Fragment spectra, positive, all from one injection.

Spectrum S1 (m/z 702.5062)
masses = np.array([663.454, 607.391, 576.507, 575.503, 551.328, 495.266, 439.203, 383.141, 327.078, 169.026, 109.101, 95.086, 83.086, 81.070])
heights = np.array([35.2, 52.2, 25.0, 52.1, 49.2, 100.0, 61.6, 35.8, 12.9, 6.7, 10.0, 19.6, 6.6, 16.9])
Tentative composition C38H73NO8P+. Much of the strong signal is not assigned to this ion. Retention time: 5.9 min.

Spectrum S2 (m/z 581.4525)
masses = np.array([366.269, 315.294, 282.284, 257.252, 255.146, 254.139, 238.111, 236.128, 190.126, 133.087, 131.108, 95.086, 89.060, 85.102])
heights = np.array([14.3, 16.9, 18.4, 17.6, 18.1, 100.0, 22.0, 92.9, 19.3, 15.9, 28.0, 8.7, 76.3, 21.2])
By mass alone: 133.087 C6H13O3+, 95.086 C7H11+, 89.060 C4H9O2+, 85.102 C6H13+. Formula: undetermined. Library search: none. Retention time: 5.9 min.

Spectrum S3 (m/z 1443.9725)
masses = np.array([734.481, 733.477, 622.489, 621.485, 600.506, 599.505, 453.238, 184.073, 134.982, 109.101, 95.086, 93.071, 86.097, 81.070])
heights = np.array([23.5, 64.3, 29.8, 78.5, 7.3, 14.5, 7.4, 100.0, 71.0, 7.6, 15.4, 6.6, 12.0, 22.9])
By mass alone: 109.101 C8H13+, 95.086 C7H11+, 93.071 C7H9+, 86.097 C5H12N+, 81.070 C6H9+. Formula: undetermined. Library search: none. Retention time: 5.8 min.

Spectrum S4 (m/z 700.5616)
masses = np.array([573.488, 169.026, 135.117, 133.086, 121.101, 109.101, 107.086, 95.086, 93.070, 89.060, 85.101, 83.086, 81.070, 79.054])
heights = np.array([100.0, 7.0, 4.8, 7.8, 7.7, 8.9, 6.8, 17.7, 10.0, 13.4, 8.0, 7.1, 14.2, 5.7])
Composition C36H78NO11+; not identified further. A better scan would help confirm this. Retention time: 5.9 min.

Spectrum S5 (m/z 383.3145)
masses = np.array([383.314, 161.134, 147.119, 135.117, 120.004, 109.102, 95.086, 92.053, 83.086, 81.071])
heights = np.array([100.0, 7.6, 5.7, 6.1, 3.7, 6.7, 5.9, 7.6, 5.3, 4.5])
C21H44NaO4+; most likely C21H44O4 as [M+Na]+. No structure assigned. This ion alone may not settle the call. Retention time: 5.9 min.

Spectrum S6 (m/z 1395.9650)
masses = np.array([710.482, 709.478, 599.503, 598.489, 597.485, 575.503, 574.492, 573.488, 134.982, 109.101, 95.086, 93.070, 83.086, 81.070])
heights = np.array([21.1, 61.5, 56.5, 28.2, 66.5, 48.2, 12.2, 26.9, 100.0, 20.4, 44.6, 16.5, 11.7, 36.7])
Composition C76H142NaO16P2+; not identified further. This ion alone may not settle the call. Much of the strong signal is not assigned to this ion. Retention time: 5.8 min.

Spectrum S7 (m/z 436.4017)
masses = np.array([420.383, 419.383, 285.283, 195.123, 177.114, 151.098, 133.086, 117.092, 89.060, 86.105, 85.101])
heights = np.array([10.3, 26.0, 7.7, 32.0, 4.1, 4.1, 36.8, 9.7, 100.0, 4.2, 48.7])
C24H54NO5+; most likely C24H50O5 as [M+NH4]+. No structure assigned. Retention time: 6.0 min.
Possible structures for C24H50O5 [M+NH4]+ (probability): 2-[2-[2-(2-hexadecoxyethoxy)ethoxy]ethoxy]ethanol, CCCCCCCCCCCCCCCCOCCOCCOCCOCCO 50%; none of these 50%

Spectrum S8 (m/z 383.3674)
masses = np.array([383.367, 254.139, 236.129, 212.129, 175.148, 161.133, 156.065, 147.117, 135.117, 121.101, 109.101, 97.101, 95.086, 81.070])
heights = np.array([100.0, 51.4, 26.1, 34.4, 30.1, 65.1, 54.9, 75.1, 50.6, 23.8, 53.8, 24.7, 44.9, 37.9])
Tentative composition C28H47+. Retention time: 5.4 min.

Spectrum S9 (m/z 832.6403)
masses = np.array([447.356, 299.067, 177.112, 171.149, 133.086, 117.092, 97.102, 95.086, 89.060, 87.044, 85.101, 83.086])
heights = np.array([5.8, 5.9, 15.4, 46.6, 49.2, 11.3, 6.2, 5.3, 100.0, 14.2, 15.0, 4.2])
C42H90NO14+; most likely C42H86O14 as [M+NH4]+. No structure assigned. A better scan would help confirm this. Retention time: 5.9 min.
Possible structures for C42H86O14 [M+NH4]+ (probability): CCCCCCCCCCCCCCCCOCCOCCOCCOCCOCCOCCOCCOCCOCCOCCOCCOCCOCCO 30%; none of these 70%

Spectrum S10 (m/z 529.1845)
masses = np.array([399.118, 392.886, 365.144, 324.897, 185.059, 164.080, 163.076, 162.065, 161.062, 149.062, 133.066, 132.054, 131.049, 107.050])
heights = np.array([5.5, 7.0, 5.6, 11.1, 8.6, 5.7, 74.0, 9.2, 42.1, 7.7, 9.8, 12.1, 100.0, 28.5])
Tentative composition C31H29O8+. This ion alone may not settle the call. Retention time: 4.5 min.

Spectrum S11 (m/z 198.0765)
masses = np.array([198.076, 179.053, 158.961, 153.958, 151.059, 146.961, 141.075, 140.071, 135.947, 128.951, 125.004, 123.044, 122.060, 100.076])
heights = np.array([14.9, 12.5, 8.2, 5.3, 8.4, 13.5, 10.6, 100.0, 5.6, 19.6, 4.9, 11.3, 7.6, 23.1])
Mass differences fit C2H5NO2 to 123.044. Tentative composition C9H12NO4+. Retention time: 4.7 min.

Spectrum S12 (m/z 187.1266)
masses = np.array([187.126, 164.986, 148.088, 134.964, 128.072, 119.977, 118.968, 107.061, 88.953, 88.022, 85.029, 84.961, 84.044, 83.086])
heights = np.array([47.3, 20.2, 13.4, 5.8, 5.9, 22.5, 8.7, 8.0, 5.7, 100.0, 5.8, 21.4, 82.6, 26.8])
Tentative composition C9H19N2S+. Retention time: 4.7 min.

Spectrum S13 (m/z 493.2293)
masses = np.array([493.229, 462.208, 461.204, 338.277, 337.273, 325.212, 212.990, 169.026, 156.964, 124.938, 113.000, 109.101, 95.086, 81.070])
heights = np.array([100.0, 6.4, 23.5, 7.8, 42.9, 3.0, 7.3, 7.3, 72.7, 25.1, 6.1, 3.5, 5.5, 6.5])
Mass differences fit CH4O to 461.204. By mass alone: 95.086 C7H11+, 81.070 C6H9+. Formula: undetermined. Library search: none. Retention time: 5.2 min.

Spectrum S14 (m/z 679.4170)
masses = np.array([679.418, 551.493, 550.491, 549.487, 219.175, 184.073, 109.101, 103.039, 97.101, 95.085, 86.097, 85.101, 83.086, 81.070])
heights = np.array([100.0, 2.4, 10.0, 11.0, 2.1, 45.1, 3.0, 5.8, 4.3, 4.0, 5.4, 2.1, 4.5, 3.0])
By mass alone: 109.101 C8H13+, 103.039 C4H7O3+, 97.101 C7H13+, 95.085 C7H11+, 86.097 C5H12N+, 83.086 C6H11+, 81.070 C6H9+. Formula: undetermined. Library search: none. Retention time: 5.6 min.

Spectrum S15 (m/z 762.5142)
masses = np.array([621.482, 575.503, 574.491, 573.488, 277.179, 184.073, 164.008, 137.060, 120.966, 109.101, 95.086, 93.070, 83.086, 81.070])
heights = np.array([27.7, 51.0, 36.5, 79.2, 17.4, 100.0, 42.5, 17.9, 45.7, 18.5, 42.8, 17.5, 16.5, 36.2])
By mass alone: 109.101 C8H13+, 95.086 C7H11+, 93.070 C7H9+, 83.086 C6H11+, 81.070 C6H9+. Formula: undetermined. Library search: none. Retention time: 5.5 min.

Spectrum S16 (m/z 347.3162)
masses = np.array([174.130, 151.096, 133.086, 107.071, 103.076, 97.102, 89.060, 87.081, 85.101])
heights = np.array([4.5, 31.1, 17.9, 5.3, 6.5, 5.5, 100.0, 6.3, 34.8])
[M+H]+ of C20H42O4; probably 2-[2-(2-tetradecoxyethoxy)ethoxy]ethanol, CCCCCCCCCCCCCCOCCOCCOCCO or a near isomer. Retention time: 5.7 min.
Possible structures for C20H42O4 [M+H]+ (probability): 2-[2-(2-tetradecoxyethoxy)ethoxy]ethanol, CCCCCCCCCCCCCCOCCOCCOCCO 71%; none of these 29%

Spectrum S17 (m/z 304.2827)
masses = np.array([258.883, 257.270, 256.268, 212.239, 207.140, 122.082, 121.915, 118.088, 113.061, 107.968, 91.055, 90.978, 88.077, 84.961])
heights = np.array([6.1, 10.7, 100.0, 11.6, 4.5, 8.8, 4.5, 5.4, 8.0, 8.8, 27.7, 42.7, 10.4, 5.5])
By mass alone: 88.077 C4H10NO+. Formula: undetermined. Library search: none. Retention time: 4.8 min.

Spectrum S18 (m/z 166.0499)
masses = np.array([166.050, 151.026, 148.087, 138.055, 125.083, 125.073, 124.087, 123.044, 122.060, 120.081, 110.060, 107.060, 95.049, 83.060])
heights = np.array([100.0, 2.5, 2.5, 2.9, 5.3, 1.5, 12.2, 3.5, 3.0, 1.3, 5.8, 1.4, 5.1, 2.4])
Mass differences fit CO to 138.055, HNCO to 123.044, CO2 to 122.060. C8H8NO3+; most likely C8H7NO3 as [M+H]+. No structure assigned. Retention time: 5.5 min.

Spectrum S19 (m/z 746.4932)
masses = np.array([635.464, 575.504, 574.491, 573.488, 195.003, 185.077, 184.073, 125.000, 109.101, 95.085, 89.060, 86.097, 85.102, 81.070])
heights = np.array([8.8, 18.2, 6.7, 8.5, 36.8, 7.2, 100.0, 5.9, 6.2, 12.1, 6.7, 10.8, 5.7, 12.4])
By mass alone: 109.101 C8H13+, 95.085 C7H11+, 89.060 C4H9O2+, 86.097 C5H12N+, 85.102 C6H13+, 81.070 C6H9+. Formula: undetermined. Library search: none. Retention time: 5.5 min.

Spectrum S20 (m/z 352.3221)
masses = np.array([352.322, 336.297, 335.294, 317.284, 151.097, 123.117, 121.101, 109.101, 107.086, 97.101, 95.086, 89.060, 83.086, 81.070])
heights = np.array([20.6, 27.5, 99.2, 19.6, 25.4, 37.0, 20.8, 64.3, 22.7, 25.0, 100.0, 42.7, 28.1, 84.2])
Mass differences fit NH3 to 335.294, H2O + NH3 to 317.284. A weak lead: FA 22:3, C22H38O2, [M+NH4]+. Retention time: 5.6 min.

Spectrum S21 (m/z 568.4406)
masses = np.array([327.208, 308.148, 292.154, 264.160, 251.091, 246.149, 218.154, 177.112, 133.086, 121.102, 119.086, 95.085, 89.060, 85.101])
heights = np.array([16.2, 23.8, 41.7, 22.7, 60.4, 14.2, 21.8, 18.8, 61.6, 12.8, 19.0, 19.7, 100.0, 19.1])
By mass alone: 119.086 C9H11+, 95.085 C7H11+, 89.060 C4H9O2+, 85.101 C6H13+. Formula: undetermined. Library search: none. Retention time: 5.8 min.

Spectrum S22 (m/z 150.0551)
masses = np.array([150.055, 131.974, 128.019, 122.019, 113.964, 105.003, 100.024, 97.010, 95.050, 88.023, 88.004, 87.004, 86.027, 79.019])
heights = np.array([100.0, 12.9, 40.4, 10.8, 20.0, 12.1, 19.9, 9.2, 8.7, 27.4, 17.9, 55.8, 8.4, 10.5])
Tentative composition C8H8NO2+. Possibly formed in the source. Much of the strong signal is not assigned to this ion. Retention time: 4.6 min.

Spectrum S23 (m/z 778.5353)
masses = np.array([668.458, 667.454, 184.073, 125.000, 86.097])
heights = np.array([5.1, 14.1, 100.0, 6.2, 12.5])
Composition C42H78NNaO8P+; not identified further. This ion alone may not settle the call. Retention time: 5.8 min.

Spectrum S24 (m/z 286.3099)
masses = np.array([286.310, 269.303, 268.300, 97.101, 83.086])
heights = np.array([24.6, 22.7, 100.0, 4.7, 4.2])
Mass differences fit H2O to 268.300. [M+H]+ of C18H39NO; a weak lead is 1-aminooctadecan-4-ol, CCCCCCCCCCCCCCC(O)CCCN or something close to it. Retention time: 5.3 min.

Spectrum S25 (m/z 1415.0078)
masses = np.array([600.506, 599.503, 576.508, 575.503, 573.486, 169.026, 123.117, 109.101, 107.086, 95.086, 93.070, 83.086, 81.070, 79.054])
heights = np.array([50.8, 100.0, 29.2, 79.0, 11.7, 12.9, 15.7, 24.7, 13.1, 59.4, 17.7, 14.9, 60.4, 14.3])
By mass alone: 123.117 C9H15+, 109.101 C8H13+, 107.086 C8H11+, 95.086 C7H11+, 93.070 C7H9+, 83.086 C6H11+, 81.070 C6H9+, 79.054 C6H7+. Formula: undetermined. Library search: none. Retention time: 5.8 min.

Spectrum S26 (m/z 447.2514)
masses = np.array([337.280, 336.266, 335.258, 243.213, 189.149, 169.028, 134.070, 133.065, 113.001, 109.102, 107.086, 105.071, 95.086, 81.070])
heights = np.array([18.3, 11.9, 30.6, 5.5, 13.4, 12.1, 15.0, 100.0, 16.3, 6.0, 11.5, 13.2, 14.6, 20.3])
Tentative composition C22H40O7P+. Retention time: 4.5 min.
Possible structures for C22H39O7P [M+H]+ (probability): CCC=CCC=CCC=CCCCCCCCC(=O)OCC(O)COP(=O)(O)OC (in silico) 17%; none of these 83%

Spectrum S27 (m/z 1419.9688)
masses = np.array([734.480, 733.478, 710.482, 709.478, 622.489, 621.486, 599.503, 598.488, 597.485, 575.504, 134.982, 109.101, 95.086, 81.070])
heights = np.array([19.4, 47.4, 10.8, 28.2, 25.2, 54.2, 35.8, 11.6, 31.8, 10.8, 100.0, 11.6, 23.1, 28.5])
By mass alone: 109.101 C8H13+, 95.086 C7H11+, 81.070 C6H9+. Formula: undetermined. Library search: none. Retention time: 5.7 min.

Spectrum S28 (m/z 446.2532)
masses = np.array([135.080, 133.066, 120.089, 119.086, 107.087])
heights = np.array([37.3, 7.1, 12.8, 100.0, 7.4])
C25H36NO6+; most likely C25H32O6 as [M+NH4]+. No structure assigned. Retention time: 4.9 min.
Possible structures for C25H32O6 [M+NH4]+ (probability): Cc1ccc(C2OC(C(O)CO)C3OC(c4ccc(C)c(C)c4)OC(C)C3O2)cc1C 13%; Cc1ccc(C2OC3COC(c4ccc(C(C)C)cc4)OC3C(C(O)CO)O2)cc1C 9%; Cc1ccc(C2OCC3OC(c4ccc(C(C)C)cc4)OC(C(O)CO)C3O2)cc1C 5%; none of these 73%

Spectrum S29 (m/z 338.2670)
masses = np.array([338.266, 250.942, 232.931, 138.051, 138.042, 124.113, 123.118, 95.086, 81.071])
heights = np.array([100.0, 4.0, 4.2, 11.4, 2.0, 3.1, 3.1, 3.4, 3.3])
By mass alone: 95.086 C7H11+, 81.071 C6H9+. Formula: undetermined. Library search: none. Retention time: 4.7 min.

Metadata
Source: Zea mays with Bacillus subtilis
Instrument: Q-Exactive
Preparation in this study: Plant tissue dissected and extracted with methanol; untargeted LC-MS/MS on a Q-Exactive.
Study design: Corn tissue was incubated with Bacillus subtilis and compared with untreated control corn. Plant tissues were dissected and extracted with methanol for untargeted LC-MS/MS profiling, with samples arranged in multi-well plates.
Material: corn plant tissue
Extract: methanol
Treatment: Bacillus subtilis inoculation
Title: Corn-Bacillus Interaction V
